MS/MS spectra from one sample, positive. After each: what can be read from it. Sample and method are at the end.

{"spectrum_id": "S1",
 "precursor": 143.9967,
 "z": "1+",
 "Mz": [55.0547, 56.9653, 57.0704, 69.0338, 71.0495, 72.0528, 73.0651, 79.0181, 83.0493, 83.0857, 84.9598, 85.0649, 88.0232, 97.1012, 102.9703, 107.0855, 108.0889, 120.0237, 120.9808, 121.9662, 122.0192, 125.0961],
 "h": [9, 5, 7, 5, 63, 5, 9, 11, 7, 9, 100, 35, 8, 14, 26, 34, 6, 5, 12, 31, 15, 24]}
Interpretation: Likely calcium adduct ion: CaC3H6NO3+. It comes off at 1.1 min.

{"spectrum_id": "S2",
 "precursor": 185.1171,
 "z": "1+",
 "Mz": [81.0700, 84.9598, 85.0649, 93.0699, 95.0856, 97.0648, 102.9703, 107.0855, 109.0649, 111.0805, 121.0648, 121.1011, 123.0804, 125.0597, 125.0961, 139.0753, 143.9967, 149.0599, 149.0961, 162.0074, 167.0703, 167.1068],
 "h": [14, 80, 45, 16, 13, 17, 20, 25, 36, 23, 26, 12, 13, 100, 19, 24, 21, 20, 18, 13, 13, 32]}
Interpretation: Ion C10H17O3+, likely [M+H]+ of C10H16O3; structure open. It comes off at 1.1 min.
Peak assignments: 167.1068 C10H15O2+ (loss of H2O); 149.0961 C10H13O+ (loss of 2 H2O); 139.0753 C8H11O2+ (loss of C2H6O); 125.0597 C7H9O2+ (loss of C3H8O); 121.0648 C8H9O+ (loss of C2H8O2); 111.0805 C7H11O+ (loss of C3H6O2); 109.0649 C7H9O+ (loss of C3H8O2); 107.0855 C8H11+ (loss of C2H6O3); 97.0648 C6H9O+ (loss of C4H8O2); 95.0856 C7H11+ (loss of C3H6O3); 93.0699 C7H9+ (loss of C3H8O3); 85.0649 C5H9O+ (loss of C5H8O2); 81.0700 C6H9+ (loss of C4H8O3)

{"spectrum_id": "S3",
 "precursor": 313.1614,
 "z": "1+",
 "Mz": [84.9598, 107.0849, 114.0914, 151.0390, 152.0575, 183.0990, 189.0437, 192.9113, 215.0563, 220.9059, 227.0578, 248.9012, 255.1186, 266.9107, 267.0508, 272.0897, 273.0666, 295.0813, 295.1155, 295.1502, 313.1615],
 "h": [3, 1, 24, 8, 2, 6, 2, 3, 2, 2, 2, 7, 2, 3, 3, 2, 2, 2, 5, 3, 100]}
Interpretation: Tentative composition C14H26NaO6+. This scan alone may not settle the call. It comes off at 1.1 min.

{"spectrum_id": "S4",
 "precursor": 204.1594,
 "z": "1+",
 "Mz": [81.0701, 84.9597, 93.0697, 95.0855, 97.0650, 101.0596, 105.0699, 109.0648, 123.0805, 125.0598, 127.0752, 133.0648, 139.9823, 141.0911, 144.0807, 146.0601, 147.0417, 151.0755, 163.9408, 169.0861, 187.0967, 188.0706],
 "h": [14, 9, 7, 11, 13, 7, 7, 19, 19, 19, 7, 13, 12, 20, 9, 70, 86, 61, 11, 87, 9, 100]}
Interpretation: Tentative composition C10H22NO3+. This scan alone may not settle the call. Some main peaks are unassigned, so the spectrum may be mixed. It comes off at 1.1 min.

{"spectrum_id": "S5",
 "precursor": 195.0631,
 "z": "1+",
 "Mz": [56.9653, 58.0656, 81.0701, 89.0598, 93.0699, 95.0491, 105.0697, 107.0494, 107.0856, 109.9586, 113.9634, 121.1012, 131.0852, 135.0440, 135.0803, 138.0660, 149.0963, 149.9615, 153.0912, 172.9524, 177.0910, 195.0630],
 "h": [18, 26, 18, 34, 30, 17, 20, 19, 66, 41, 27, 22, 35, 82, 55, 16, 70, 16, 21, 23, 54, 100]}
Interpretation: Tentative composition C8H12NaO4+. This scan alone may not settle the call. It comes off at 1.1 min.

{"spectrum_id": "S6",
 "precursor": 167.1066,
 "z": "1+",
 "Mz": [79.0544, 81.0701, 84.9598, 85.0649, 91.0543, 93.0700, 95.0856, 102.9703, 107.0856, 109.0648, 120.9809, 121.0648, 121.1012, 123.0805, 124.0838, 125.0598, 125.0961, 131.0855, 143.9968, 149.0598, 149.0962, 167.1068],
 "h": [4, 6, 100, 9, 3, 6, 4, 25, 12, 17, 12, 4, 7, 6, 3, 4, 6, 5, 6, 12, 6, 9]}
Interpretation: Ion C10H15O2+, likely [M+H]+ of C10H14O2; structure open. Some main peaks are unassigned, so the spectrum may be mixed. It comes off at 1.2 min.

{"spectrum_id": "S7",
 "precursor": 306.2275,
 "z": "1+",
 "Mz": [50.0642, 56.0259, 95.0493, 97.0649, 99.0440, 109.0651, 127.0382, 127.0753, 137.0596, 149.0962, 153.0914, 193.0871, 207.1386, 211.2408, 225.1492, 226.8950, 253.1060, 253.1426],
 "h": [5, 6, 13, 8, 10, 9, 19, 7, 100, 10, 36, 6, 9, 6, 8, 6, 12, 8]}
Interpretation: Formula candidates: C15H32NO5+ (score 0.75, explains 74%). Under C15H32NO5+: fragment formulas: 225.1492 C13H21O3+, 207.1386 C13H19O2+, 153.0914 C9H13O2+, 149.0962 C10H13O+, 137.0596 C8H9O2+, 127.0753 C7H11O2+, 127.0382 C6H7O3+, 109.0651 C7H9O+, 99.0440 C5H7O2+, 97.0649 C6H9O+, 95.0493 C6H7O+. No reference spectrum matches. It comes off at 1.2 min.

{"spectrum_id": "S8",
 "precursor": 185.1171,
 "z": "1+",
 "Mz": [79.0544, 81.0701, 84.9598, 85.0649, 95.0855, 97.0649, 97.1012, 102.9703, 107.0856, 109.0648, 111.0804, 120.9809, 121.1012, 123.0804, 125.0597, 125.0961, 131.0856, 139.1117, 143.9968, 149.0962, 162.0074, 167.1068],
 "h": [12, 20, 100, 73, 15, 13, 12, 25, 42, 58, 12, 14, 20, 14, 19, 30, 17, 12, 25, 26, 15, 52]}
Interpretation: Ion C10H17O3+, likely [M+H]+ of C10H16O3; structure open. It comes off at 1.2 min.
Peak assignments: 167.1068 C10H15O2+ (loss of H2O); 149.0962 C10H13O+ (loss of 2 H2O); 139.1117 C9H15O+ (loss of CH2O2); 131.0856 C10H11+ (loss of 3 H2O); 125.0597 C7H9O2+ (loss of C3H8O); 111.0804 C7H11O+ (loss of C3H6O2); 109.0648 C7H9O+ (loss of C3H8O2); 107.0856 C8H11+ (loss of C2H6O3); 97.1012 C7H13+ (loss of C3H4O3); 97.0649 C6H9O+ (loss of C4H8O2); 95.0855 C7H11+ (loss of C3H6O3); 85.0649 C5H9O+ (loss of C5H8O2); 81.0701 C6H9+ (loss of C4H8O3); 79.0544 C6H7+ (loss of C4H10O3)

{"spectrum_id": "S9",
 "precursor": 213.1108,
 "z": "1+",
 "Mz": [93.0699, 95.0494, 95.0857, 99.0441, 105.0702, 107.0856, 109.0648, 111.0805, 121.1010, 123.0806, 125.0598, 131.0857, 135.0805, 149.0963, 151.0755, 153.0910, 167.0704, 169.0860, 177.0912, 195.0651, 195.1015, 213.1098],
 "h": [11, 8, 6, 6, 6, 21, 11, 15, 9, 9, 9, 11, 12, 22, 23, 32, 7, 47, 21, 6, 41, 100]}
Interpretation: Losses from the precursor: H2O to 195.1015, C2H4O2 to 153.0910. Formula candidates: C11H17O4+ (score 0.90, explains 97%). Under C11H17O4+: main product ions: 195.1015 C11H15O3+, 177.0912 C11H13O2+, 169.0860 C9H13O3+, 167.0704 C9H11O3+, 153.0910 C9H13O2+, 151.0755 C9H11O2+, 149.0963 C10H13O+, 131.0857 C10H11+, 125.0598 C7H9O2+, 111.0805 C7H11O+, 109.0648 C7H9O+, 107.0856 C8H11+, 105.0702 C8H9+, 99.0441 C5H7O2+, 95.0857 C7H11+, 95.0494 C6H7O+, 93.0699 C7H9+. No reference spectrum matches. It comes off at 1.2 min.

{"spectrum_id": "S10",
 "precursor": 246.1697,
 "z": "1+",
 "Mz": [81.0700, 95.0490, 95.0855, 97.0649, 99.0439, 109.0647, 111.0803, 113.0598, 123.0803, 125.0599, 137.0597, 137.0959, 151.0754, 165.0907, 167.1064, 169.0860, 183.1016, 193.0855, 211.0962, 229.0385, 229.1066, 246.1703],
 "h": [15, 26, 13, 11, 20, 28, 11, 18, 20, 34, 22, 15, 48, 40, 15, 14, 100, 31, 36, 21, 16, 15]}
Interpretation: Tentative composition C12H24NO4+. It comes off at 1.3 min.
Peak assignments: 246.1703 C12H24NO4+ precursor; 183.1016 C10H15O3+ (loss of C2H9NO); 169.0860 C9H13O3+ (loss of C3H11NO); 167.1064 C10H15O2+ (loss of C2H9NO2); 165.0907 C10H13O2+ (loss of C2H11NO2); 151.0754 C9H11O2+ (loss of C3H13NO2); 137.0959 C9H13O+ (loss of C3H11NO3); 125.0599 C7H9O2+ (loss of C5H15NO2); 113.0598 C6H9O2+ (loss of C6H15NO2); 111.0803 C7H11O+ (loss of C5H13NO3); 109.0647 C7H9O+ (loss of C5H15NO3); 99.0439 C5H7O2+ (loss of C7H17NO2); 97.0649 C6H9O+ (loss of C6H15NO3); 95.0855 C7H11+ (loss of C5H13NO4); 95.0490 C6H7O+ (loss of C6H17NO3); 81.0700 C6H9+ (loss of C6H15NO4)

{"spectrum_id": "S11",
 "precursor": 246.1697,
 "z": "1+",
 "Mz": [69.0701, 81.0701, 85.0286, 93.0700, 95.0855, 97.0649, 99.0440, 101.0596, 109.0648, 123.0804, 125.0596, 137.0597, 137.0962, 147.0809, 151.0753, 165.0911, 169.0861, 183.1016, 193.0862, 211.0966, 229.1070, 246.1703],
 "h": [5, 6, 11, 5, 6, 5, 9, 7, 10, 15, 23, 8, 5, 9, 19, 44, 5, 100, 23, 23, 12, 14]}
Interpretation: Tentative composition C12H24NO4+. It comes off at 1.5 min.
Peak assignments: 246.1703 C12H24NO4+ precursor; 183.1016 C10H15O3+ (loss of C2H9NO); 169.0861 C9H13O3+ (loss of C3H11NO); 165.0911 C10H13O2+ (loss of C2H11NO2); 151.0753 C9H11O2+ (loss of C3H13NO2); 147.0809 C10H11O+ (loss of C2H13NO3); 137.0962 C9H13O+ (loss of C3H11NO3); 125.0596 C7H9O2+ (loss of C5H15NO2); 109.0648 C7H9O+ (loss of C5H15NO3); 101.0596 C5H9O2+ (loss of C7H15NO2); 99.0440 C5H7O2+ (loss of C7H17NO2); 97.0649 C6H9O+ (loss of C6H15NO3); 95.0855 C7H11+ (loss of C5H13NO4); 93.0700 C7H9+ (loss of C5H15NO4); 85.0286 C4H5O2+ (loss of C8H19NO2); 81.0701 C6H9+ (loss of C6H15NO4); 69.0701 C5H9+ (loss of C7H15NO4)

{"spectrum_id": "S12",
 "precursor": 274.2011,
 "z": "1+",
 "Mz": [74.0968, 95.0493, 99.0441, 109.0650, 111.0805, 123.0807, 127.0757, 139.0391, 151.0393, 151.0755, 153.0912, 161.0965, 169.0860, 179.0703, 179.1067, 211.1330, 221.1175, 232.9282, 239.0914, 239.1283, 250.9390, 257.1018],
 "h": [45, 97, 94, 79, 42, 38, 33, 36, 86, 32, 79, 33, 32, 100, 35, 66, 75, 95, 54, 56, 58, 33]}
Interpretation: Tentative composition C14H28NO4+. This scan alone may not settle the call. It comes off at 1.6 min.
Peak assignments: 211.1330 C12H19O3+ (loss of C2H9NO); 179.1067 C11H15O2+ (loss of C3H13NO2); 161.0965 C11H13O+ (loss of C3H15NO3); 139.0391 C7H7O3+ (loss of C7H21NO); 127.0757 C7H11O2+ (loss of C7H17NO2); 111.0805 C7H11O+ (loss of C7H17NO3); 109.0650 C7H9O+ (loss of C7H19NO3); 99.0441 C5H7O2+ (loss of C9H21NO2); 95.0493 C6H7O+ (loss of C8H21NO3); 74.0968 C4H12N+

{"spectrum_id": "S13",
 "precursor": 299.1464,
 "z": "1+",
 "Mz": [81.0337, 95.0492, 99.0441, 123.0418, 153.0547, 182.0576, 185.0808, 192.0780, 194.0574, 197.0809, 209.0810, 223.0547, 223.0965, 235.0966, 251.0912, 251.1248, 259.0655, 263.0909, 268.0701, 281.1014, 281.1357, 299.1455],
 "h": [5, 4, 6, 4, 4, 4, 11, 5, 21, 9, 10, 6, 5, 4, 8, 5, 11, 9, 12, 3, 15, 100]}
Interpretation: Tentative composition C13H24NaO6+. It comes off at 1.7 min.

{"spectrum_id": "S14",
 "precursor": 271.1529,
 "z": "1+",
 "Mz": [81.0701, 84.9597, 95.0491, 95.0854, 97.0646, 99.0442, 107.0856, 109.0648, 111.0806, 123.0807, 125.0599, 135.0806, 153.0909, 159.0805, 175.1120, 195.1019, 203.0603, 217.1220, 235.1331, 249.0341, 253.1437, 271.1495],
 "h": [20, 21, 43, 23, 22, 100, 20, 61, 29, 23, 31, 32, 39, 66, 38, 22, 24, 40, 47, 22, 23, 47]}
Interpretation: Ion C14H23O5+, likely [M+H]+ of C14H22O5; structure open. This scan alone may not settle the call. It comes off at 1.7 min.
Peak assignments: 253.1437 C14H21O4+ (loss of H2O); 235.1331 C14H19O3+ (loss of 2 H2O); 217.1220 C14H17O2+ (loss of 3 H2O); 195.1019 C11H15O3+ (loss of C3H8O2); 175.1120 C12H15O+ (loss of C2H8O4); 159.0805 C11H11O+ (loss of C3H12O4); 153.0909 C9H13O2+ (loss of C5H10O3); 125.0599 C7H9O2+ (loss of C7H14O3); 111.0806 C7H11O+ (loss of C7H12O4); 109.0648 C7H9O+ (loss of C7H14O4); 107.0856 C8H11+ (loss of C6H12O5); 99.0442 C5H7O2+ (loss of C9H16O3); 97.0646 C6H9O+ (loss of C8H14O4); 95.0854 C7H11+ (loss of C7H12O5); 95.0491 C6H7O+ (loss of C8H16O4); 81.0701 C6H9+ (loss of C8H14O5)

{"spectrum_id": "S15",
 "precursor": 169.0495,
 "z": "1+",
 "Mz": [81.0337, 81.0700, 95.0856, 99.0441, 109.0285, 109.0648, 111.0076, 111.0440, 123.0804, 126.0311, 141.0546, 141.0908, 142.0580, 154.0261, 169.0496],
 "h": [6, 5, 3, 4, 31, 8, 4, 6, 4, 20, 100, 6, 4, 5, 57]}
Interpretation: Ion C8H9O4+, likely [M+H]+ of C8H8O4; structure open. It comes off at 1.7 min.
Candidates for C8H8O4 [M+H]+, with the chance of each: 2,6-Dimethoxyquinone, COC1=CC(=O)C=C(OC)C1=O 30%; 2,5-Dimethoxy-1,4-benzoquinone, COC1=CC(=O)C(OC)=CC1=O 17%; 4,5-dimethoxycyclohexa-3,5-diene-1,2-dione, COC1=CC(=O)C(=O)C=C1OC 9%; 3,5-dimethoxycyclohexa-3,5-diene-1,2-dione, COC1=CC(=O)C(=O)C(OC)=C1 5%; not listed 39%
Peak assignments: 169.0496 C8H9O4+ precursor; 141.0546 C7H9O3+ (loss of CO); 126.0311 C6H6O3+•; 111.0440 C6H7O2+ (loss of C2H2O2); 109.0285 C6H5O2+ (loss of C2H4O2); 81.0700 C6H9+ (loss of C2O4); 81.0337 C5H5O+ (loss of C3H4O3)

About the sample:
Organism: Homo sapiens
Acquired on: Q Exactive
Run details: material: vagina; clinical group: healthy; extract: ethanol-water (9:1); method: C18 positive ESI, Q Exactive
Study: Amerindians UrbanizationGradient
